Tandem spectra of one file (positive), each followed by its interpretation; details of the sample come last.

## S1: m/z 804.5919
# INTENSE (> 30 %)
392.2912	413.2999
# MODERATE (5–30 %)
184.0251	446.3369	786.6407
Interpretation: Ion formula probably C47H83NO7P+. This scan alone may not settle the call. Elutes at 1353 s.

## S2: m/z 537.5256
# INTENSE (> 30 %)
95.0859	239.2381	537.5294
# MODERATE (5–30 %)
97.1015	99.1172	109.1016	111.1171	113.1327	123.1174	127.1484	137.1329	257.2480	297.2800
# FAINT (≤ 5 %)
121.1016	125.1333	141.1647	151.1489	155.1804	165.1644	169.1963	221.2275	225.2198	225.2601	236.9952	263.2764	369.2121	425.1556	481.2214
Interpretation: Candidate ion formulas, none certain: C35H69O3+ 0.88. If right, neutral C35H68O3, [M+H]+. If C35H69O3+: peaks explained: 297.2800 C19H37O2+, 257.2480 C16H33O2+, 239.2381 C16H31O+, 221.2275 C16H29+, 169.1963 C12H25+, 165.1644 C12H21+, 155.1804 C11H23+, 151.1489 C11H19+, 141.1647 C10H21+, 137.1329 C10H17+, 127.1484 C9H19+, 125.1333 C9H17+, 123.1174 C9H15+, 121.1016 C9H13+, 113.1327 C8H17+, 111.1171 C8H15+, 109.1016 C8H13+, 99.1172 C7H15+, 97.1015 C7H13+, 95.0859 C7H11+. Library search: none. Elutes at 1367 s.

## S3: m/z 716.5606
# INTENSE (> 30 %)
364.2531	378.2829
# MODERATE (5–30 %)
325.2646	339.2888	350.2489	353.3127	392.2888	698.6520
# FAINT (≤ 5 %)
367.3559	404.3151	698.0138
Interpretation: Composition C40H79NO7P+; not identified further. This scan alone may not settle the call. Elutes at 1360 s.

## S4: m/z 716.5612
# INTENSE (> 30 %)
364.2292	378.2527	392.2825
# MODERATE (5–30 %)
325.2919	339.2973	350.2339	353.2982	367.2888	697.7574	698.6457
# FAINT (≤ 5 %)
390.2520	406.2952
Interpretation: Ion formula probably C40H79NO7P+. Elutes at 1369 s.

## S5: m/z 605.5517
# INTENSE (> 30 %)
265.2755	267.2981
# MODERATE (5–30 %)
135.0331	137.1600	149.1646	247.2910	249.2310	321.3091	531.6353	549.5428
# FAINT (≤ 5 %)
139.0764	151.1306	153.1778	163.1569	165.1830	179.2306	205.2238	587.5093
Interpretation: Ion formula probably C39H73O4+. This scan alone may not settle the call. Some main peaks are unassigned, so the spectrum may be mixed. Elutes at 1361 s.

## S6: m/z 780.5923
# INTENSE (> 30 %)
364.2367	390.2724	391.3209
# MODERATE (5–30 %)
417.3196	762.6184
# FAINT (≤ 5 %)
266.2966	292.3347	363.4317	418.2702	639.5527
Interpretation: Ion formula probably C45H83NO7P+. Some main peaks are unassigned, so the spectrum may be mixed. Elutes at 1364 s.

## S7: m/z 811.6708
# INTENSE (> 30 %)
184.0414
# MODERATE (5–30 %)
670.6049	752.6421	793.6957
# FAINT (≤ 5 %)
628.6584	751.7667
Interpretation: Likely the lipid SM 42:3;O2 (C47H91N2O6P, [M+H]+). This scan alone may not settle the call. Elutes at 1364 s.

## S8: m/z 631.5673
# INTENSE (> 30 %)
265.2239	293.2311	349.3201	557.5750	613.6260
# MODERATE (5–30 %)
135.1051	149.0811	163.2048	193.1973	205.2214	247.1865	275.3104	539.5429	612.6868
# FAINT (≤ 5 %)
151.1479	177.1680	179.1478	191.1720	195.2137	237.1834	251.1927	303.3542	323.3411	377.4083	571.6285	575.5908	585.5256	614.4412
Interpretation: Composition C41H75O4+; not identified further. This scan alone may not settle the call. Some main peaks are unassigned, so the spectrum may be mixed. Elutes at 1360 s.

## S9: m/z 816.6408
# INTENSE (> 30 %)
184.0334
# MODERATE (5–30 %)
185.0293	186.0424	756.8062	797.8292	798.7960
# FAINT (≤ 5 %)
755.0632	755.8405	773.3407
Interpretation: Composition C46H89NO8P+; not identified further. The selected precursor is its M+2 isotope peak. Elutes at 1368 s.

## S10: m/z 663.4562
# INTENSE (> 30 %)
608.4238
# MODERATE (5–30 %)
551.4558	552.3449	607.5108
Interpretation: Composition C42H64O4P+; not identified further. This scan alone may not settle the call. Elutes at 1371 s.

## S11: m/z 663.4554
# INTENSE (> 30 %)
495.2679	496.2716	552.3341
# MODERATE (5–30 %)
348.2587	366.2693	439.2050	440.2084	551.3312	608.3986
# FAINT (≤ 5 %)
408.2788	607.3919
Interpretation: [M+H]+ of C42H63O4P, probably Tris(2,4-di-tert-butylphenyl)phosphate, CC(C)(C)c1ccc(OP(=O)(Oc2ccc(C(C)(C)C)cc2C(C)(C)C)Oc2ccc(C(C)(C)C)cc2C(C)(C)C)c(C(C)(C)C)c1. Elutes at 1361 s.

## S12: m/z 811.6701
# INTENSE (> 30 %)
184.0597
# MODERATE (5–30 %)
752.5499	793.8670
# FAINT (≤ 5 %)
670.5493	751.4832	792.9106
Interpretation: Ion formula probably C47H92N2O6P+. This scan alone may not settle the call. Elutes at 1355 s.

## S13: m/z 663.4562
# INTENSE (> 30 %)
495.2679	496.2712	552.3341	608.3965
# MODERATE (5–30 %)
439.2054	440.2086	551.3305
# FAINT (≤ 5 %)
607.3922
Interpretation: [M+H]+ of C42H63O4P, probably Tris(2,4-di-tert-butylphenyl)phosphate, CC(C)(C)c1ccc(OP(=O)(Oc2ccc(C(C)(C)C)cc2C(C)(C)C)Oc2ccc(C(C)(C)C)cc2C(C)(C)C)c(C(C)(C)C)c1. Elutes at 1370 s.

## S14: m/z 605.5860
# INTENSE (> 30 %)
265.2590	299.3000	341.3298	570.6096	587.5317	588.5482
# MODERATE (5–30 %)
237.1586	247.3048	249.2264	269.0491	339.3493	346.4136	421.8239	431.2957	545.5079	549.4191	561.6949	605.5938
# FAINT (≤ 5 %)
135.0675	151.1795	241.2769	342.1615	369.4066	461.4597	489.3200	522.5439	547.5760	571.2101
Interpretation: Likely inorganic or metal-containing ion. This scan alone may not settle the call. Elutes at 1373 s.

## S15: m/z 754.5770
# INTENSE (> 30 %)
363.2978	364.2638	391.3591 [C26H47O2+]	392.2977 [C27H38NO+]
# MODERATE (5–30 %)
736.5814
# FAINT (≤ 5 %)
266.3226	294.3085	378.3065	390.4019	613.6953
Interpretation: Ion formula probably C43H81NO7P+. Elutes at 1369 s.

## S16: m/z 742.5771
# INTENSE (> 30 %)
364.2529	365.2917	378.2855	390.2789 [C20H41NO4P+]	404.2721	724.6343
# MODERATE (5–30 %)
337.3263	339.2696 [C24H35O+]	350.2264	353.3066 [C22H41O3+]	376.2651 [C26H34NO+]	379.3844	406.3052	418.3022	723.8933
# FAINT (≤ 5 %)
266.2848	367.4260	377.3348	392.2536	393.3715	561.6603	601.5463	698.6315	706.6408	725.6292
Interpretation: Ion formula probably C42H81NO7P+. Likely class: Glycerophospholipids. Elutes at 1367 s.

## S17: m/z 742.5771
# INTENSE (> 30 %)
339.2908 [C21H39O3+]	353.3065 [C22H41O3+]	365.3064 [C23H41O3+]	379.3222 [C24H43O3+]
# MODERATE (5–30 %)
95.0858 [C7H11+]	97.1015 [C7H13+]	109.1016 [C8H13+]	121.1017 [C9H13+]	123.1174 [C9H15+]	135.1173 [C10H15+]	280.3010 [C19H38N+]	292.3010 [C20H38N+]	325.2753 [C20H37O3+]	337.2751 [C21H37O3+]	364.2625 [C18H39NO4P+]	367.3223 [C23H43O3+]	378.2783 [C19H41NO4P+]	390.2783 [C20H41NO4P+]	393.3376 [C25H45O3+]	404.2939 [C21H43NO4P+]
# FAINT (≤ 5 %)
111.1172	137.1327	139.1123	149.1331	265.2763	279.2693	306.3166 [C21H40N+]	406.3082
Interpretation: Ion formula probably C42H81NO7P+. Elutes at 1367 s.

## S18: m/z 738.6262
# INTENSE (> 30 %)
264.2466	558.5135 [C33H68NO5+]
# MODERATE (5–30 %)
560.6262	576.6130	695.5114
# FAINT (≤ 5 %)
236.2436	292.2915	312.3052	546.5293	575.6753	720.6729
Interpretation: Tentatively the lipid HexCer 38:1;O2 (C44H85NO8, [M+H-H2O]+). Elutes at 1366 s.

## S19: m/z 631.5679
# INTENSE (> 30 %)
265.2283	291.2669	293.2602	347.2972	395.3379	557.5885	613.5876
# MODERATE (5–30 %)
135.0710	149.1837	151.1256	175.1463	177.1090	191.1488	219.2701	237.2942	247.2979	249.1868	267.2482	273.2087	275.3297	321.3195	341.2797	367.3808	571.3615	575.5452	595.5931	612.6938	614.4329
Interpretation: Ion formula probably C41H75O4+. Some main peaks are unassigned, so the spectrum may be mixed. Elutes at 1369 s.

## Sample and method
Sample origin: Homo sapiens
Acquired on: LTQ Orbitrap Velos
Preparation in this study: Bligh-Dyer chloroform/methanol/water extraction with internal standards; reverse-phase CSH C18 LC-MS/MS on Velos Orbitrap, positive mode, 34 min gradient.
Treatment: SARS-CoV-2 infection (USA-WA1/2020)
Time: 24 h
Material: cells
Strain: HEK293T-ACE2
Data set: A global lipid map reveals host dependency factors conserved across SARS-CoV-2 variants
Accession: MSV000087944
